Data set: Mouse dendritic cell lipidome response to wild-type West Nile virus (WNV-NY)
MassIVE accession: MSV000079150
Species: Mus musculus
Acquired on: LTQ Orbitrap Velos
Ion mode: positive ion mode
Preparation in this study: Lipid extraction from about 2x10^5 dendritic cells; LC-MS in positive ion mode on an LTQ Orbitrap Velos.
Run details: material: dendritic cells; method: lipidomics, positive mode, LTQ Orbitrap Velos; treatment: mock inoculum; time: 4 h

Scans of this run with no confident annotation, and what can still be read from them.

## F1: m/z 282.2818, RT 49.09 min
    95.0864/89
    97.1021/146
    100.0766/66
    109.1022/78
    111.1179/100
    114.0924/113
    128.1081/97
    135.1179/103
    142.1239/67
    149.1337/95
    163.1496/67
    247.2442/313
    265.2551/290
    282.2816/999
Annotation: A weak lead: FA 18:1 amide, C18H35NO, [M+H]+. Estimated probability 0.50.
Peak formulas, by exact mass: 95.0864 C7H11+ (loss of C11H25NO); 97.1021 C7H13+ (loss of C11H23NO); 100.0766 C5H10NO+ (loss of C13H26); 109.1022 C8H13+ (loss of C10H23NO); 111.1179 C8H15+ (loss of C10H21NO); 114.0924 C6H12NO+ (loss of C12H24); 128.1081 C7H14NO+ (loss of C11H22); 135.1179 C10H15+ (loss of C8H21NO); 142.1239 C8H16NO+ (loss of C10H20); 149.1337 C11H17+ (loss of C7H19NO); 247.2442 C18H31+ (loss of H2O + NH3); 265.2551 C18H33O+ (loss of NH3); 282.2816 C18H36NO+ (precursor)

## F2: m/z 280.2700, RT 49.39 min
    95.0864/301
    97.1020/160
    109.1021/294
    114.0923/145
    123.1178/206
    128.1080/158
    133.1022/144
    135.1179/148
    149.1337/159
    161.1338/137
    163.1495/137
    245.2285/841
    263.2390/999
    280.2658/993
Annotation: Formula: undetermined. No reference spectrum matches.

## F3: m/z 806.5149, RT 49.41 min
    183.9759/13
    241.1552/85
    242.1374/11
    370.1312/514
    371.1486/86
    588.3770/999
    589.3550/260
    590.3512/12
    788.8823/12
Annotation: Best ion formula, uncertain: C48H69N3NaO6+. A better scan would help confirm this.

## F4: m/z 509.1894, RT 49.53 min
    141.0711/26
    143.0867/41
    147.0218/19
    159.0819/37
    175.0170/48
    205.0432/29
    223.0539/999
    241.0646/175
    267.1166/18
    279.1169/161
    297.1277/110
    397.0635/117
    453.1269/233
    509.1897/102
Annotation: Likely metal adduct ion. Estimated probability 0.66.

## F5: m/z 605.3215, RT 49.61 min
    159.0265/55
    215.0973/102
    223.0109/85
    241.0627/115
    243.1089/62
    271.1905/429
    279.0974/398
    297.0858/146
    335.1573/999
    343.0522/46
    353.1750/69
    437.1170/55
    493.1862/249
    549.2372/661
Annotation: Ion formula C33H51O6P2+; adduct and structure open. A better scan would help confirm this.

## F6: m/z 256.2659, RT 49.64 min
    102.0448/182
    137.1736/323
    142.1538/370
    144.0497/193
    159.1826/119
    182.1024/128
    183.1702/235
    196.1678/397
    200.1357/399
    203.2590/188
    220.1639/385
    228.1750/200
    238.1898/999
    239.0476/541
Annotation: Best ion formula, uncertain: C16H34NO+. Some main peaks are unassigned, so the spectrum may be mixed.

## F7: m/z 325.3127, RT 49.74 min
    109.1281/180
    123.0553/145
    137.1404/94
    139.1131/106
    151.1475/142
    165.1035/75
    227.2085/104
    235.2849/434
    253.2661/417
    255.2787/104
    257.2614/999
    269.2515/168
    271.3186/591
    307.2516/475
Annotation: Ion formula C21H41O2+; adduct and structure open. A better scan would help confirm this. Some main peaks are unassigned, so the spectrum may be mixed.

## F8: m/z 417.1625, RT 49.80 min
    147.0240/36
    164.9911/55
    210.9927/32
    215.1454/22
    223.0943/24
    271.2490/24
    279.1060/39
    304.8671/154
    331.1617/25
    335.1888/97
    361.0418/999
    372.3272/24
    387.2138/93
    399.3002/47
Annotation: Ion formula C19H31O6P2+; adduct and structure open. A better scan would help confirm this. Some main peaks are unassigned, so the spectrum may be mixed.

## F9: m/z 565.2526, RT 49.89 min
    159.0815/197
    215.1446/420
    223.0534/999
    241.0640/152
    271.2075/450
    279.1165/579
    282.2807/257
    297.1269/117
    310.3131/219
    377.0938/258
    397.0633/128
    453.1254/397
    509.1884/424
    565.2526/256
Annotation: Best ion formula, uncertain: C29H43O7P2+. Estimated probability 0.58.
Peak formulas, by exact mass: 159.0815 C11H11O+; 215.1446 C15H19O+; 223.0534 C11H12O3P+; 241.0640 C11H14O4P+; 271.2075 C19H27O+; 279.1165 C15H20O3P+; 297.1269 C15H22O4P+; 377.0938 C15H23O7P2+ (loss of C14H20); 397.0633 C17H19O7P2+ (loss of C12H24); 453.1254 C21H27O7P2+ (loss of C8H16); 509.1884 C25H35O7P2+ (loss of C4H8); 565.2526 C29H43O7P2+ (precursor)

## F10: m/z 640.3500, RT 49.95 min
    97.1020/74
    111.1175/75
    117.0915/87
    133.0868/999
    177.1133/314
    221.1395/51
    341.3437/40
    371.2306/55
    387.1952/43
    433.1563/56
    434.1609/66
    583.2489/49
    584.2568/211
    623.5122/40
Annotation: Small ions: 133.0868 C6H13O3+, 111.1175 C8H15+, 97.1020 C7H13+. Formula: undetermined. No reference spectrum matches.

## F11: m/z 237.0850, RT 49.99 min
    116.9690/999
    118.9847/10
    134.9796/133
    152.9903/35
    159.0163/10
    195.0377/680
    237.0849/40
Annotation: Probably not a sample metabolite as such: calcium adduct ion, CaC8H21O3S+. Estimated probability 0.93.

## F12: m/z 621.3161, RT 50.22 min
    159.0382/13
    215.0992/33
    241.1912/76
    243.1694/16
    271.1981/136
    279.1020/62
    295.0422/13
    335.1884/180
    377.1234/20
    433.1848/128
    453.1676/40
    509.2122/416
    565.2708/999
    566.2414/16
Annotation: Ion formula C33H51O7P2+; adduct and structure open. A better scan would help confirm this. Some main peaks are unassigned, so the spectrum may be mixed.

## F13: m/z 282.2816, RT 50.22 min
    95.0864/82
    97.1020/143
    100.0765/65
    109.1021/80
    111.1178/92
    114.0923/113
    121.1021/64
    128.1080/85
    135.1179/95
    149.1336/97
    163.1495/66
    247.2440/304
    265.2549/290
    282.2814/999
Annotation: A weak lead: FA 18:1 amide, C18H35NO, [M+H]+. Estimated probability 0.53.
Peak formulas, by exact mass: 95.0864 C7H11+ (loss of C11H25NO); 97.1020 C7H13+ (loss of C11H23NO); 100.0765 C5H10NO+ (loss of C13H26); 109.1021 C8H13+ (loss of C10H23NO); 111.1178 C8H15+ (loss of C10H21NO); 114.0923 C6H12NO+ (loss of C12H24); 121.1021 C9H13+ (loss of C9H23NO); 128.1080 C7H14NO+ (loss of C11H22); 135.1179 C10H15+ (loss of C8H21NO); 149.1336 C11H17+ (loss of C7H19NO); 247.2440 C18H31+ (loss of H2O + NH3); 265.2549 C18H33O+ (loss of NH3); 282.2814 C18H36NO+ (precursor)

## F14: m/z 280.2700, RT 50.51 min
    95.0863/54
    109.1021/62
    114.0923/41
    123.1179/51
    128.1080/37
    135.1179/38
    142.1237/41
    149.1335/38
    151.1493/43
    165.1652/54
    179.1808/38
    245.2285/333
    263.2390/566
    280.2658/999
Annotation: Formula: undetermined. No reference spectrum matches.

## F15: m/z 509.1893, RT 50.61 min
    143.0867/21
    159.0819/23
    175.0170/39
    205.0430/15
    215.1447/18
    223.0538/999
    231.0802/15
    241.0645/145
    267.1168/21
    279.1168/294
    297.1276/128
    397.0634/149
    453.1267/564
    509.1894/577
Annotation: Likely metal adduct ion. Estimated probability 0.66.

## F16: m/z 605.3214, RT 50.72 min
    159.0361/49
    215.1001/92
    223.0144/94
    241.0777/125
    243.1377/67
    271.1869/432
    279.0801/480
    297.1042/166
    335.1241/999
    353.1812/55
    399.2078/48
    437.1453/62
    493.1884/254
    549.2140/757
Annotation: Ion formula C33H51O6P2+; adduct and structure open. A better scan would help confirm this. Some main peaks are unassigned, so the spectrum may be mixed.

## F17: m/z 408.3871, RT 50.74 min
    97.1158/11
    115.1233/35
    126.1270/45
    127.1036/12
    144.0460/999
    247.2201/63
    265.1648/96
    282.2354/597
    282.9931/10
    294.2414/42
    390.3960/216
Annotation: Best ion formula, uncertain: C26H50NO2+. Some main peaks are unassigned, so the spectrum may be mixed.

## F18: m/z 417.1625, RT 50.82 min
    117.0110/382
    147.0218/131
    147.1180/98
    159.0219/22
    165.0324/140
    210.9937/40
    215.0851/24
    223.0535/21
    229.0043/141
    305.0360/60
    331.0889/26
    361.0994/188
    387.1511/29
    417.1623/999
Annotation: Tentatively CC(C)(C)c1ccc(OP2OCC3(COP(O)OC3)CO2)c(C(C)(C)C)c1 or a related isomer (C19H30O6P2, [M+H]+). Estimated probability 0.52.
Peak formulas, by exact mass: 147.0218 C5H8O3P+; 147.1180 C11H15+; 159.0219 C6H8O3P+; 210.9937 C5H9O5P2+; 215.0851 C10H16O3P+; 223.0535 C11H12O3P+ (loss of C8H19O3P); 229.0043 C5H11O6P2+ (loss of C14H20); 305.0360 C11H15O6P2+ (loss of C8H16); 331.0889 C14H21O5P2+ (loss of C5H10O); 361.0994 C15H23O6P2+ (loss of C4H8); 387.1511 C18H29O5P2+ (loss of CH2O); 417.1623 C19H31O6P2+ (precursor)
Structure candidates for C19H30O6P2 [M+H]+, most likely first: CC(C)(C)c1ccc(OP2OCC3(COP(O)OC3)CO2)c(C(C)(C)C)c1 0.35; CC(C)(C)c1cccc(C(C)(C)C)c1OP1OCC2(COP(O)OC2)CO1 (in silico) 0.03; other 0.62

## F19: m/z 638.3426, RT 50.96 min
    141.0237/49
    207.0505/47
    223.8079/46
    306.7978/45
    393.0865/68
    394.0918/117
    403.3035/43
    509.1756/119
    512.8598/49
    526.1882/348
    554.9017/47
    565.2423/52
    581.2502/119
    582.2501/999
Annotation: Best ion formula, uncertain: C33H54NO7P2+. Another ion of the same compound would help confirm this. Some main peaks are unassigned, so the spectrum may be mixed.

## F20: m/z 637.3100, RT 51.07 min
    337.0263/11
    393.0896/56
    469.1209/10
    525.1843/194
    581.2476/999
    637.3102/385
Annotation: Precursor loses C4H8 to 581.2476. Formula candidates: C29H49O15+ (100% of fragment height); C27H50NaO15+ (100% of fragment height); C33H49O10S+ (100% of fragment height). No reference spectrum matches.

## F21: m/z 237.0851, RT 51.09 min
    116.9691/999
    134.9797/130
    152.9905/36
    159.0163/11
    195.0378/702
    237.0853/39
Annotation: Probably not a sample metabolite as such: calcium adduct ion, CaC8H21O3S+. Estimated probability 0.93.

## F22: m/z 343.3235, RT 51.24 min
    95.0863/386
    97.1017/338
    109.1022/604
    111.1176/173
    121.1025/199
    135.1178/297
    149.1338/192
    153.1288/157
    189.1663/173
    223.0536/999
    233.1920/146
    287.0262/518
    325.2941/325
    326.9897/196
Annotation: Best ion formula, uncertain: C21H43O3+.

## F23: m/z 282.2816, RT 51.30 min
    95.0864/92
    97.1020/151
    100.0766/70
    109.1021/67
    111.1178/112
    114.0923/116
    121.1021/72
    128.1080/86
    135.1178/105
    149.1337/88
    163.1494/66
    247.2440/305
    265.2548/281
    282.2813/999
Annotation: A weak lead: FA 18:1 amide, C18H35NO, [M+H]+. Estimated probability 0.53.
Peak formulas, by exact mass: 95.0864 C7H11+ (loss of C11H25NO); 97.1020 C7H13+ (loss of C11H23NO); 100.0766 C5H10NO+ (loss of C13H26); 109.1021 C8H13+ (loss of C10H23NO); 111.1178 C8H15+ (loss of C10H21NO); 114.0923 C6H12NO+ (loss of C12H24); 121.1021 C9H13+ (loss of C9H23NO); 128.1080 C7H14NO+ (loss of C11H22); 135.1178 C10H15+ (loss of C8H21NO); 149.1337 C11H17+ (loss of C7H19NO); 247.2440 C18H31+ (loss of H2O + NH3); 265.2548 C18H33O+ (loss of NH3); 282.2813 C18H36NO+ (precursor)

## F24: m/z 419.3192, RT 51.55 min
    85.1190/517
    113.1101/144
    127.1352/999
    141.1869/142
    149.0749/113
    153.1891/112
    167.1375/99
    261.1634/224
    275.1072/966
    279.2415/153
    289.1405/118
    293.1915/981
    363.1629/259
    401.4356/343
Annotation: Ion formula C26H43O4+; adduct and structure open. A better scan would help confirm this. Some main peaks are unassigned, so the spectrum may be mixed.

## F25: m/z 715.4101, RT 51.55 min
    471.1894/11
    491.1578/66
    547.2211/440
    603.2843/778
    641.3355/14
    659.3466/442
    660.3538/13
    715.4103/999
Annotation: Precursor loses C4H8 to 659.3466. Formula candidates: C40H59O11+ (100% of fragment height); C33H64O14P+ (100% of fragment height). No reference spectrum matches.

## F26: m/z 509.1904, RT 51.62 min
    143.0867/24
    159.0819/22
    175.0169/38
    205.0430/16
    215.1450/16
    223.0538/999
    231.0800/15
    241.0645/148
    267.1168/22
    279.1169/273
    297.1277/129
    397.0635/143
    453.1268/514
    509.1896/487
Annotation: Likely metal adduct ion. Estimated probability 0.66.

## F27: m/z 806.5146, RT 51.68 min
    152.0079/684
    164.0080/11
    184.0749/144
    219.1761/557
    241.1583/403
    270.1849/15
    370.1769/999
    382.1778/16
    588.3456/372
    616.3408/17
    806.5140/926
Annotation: Tentatively CC(C)Cc1cc(Cn2c(=O)n(Cc3cc(CC(C)C)c(O)c(C(C)(C)C)c3)c(=O)n(Cc3cc(CC(C)C)c(O)c(C(C)(C)C)c3)c2=O)cc(C(C)(C)C)c1O or a related isomer (C48H69N3O6, [M+Na]+). Likely class: Benzene and substituted derivatives. Estimated probability 0.51.
Peak formulas, by exact mass: 152.0079 C3H3N3NaO3+; 184.0749 C10H11NNaO+; 219.1761 C15H23O+; 241.1583 C15H22NaO+; 370.1769 C18H25N3NaO4+; 806.5140 C48H69N3NaO6+ (precursor)
Structure candidates for C48H69N3O6 [M+Na]+, most likely first: Irganox 3114, CC(C)(C)c1cc(Cn2c(=O)n(Cc3cc(C(C)(C)C)c(O)c(C(C)(C)C)c3)c(=O)n(Cc3cc(C(C)(C)C)c(O)c(C(C)(C)C)c3)c2=O)cc(C(C)(C)C)c1O 0.30; CC(C)Cc1cc(Cn2c(=O)n(Cc3cc(CC(C)C)c(O)c(C(C)(C)C)c3)c(=O)n(Cc3cc(CC(C)C)c(O)c(C(C)(C)C)c3)c2=O)cc(C(C)(C)C)c1O 0.03; other 0.67

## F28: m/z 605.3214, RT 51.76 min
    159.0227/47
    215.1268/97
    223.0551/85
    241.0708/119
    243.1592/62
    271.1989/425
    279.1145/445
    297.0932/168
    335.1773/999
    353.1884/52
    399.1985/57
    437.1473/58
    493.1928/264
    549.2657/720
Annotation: Likely Bis (2,4-di-tert-butylphenyl) pentaerythritol diphosphite, CC(C)(C)c1ccc(OP2OCC3(CO2)COP(Oc2ccc(C(C)(C)C)cc2C(C)(C)C)OC3)c(C(C)(C)C)c1 (C33H50O6P2, [M+H]+). Likely class: Benzene and substituted derivatives. A better scan would help confirm this. Estimated probability 0.73.
Peak formulas, by exact mass: 159.0227 C6H8O3P+; 279.1145 C8H25O6P2+; 297.0932 C21H13O2+; 335.1773 C12H33O6P2+; 493.1928 C25H35O6P2+ (loss of C8H16)
Structure candidates for C33H50O6P2 [M+H]+, most likely first: Bis (2,4-di-tert-butylphenyl) pentaerythritol diphosphite, CC(C)(C)c1ccc(OP2OCC3(CO2)COP(Oc2ccc(C(C)(C)C)cc2C(C)(C)C)OC3)c(C(C)(C)C)c1 0.73; other 0.27

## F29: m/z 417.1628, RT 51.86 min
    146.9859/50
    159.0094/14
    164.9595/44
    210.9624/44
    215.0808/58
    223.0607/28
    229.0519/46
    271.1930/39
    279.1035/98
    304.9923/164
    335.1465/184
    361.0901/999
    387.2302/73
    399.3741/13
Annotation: Best ion formula, uncertain: C19H31O6P2+. A better scan would help confirm this. Some main peaks are unassigned, so the spectrum may be mixed.
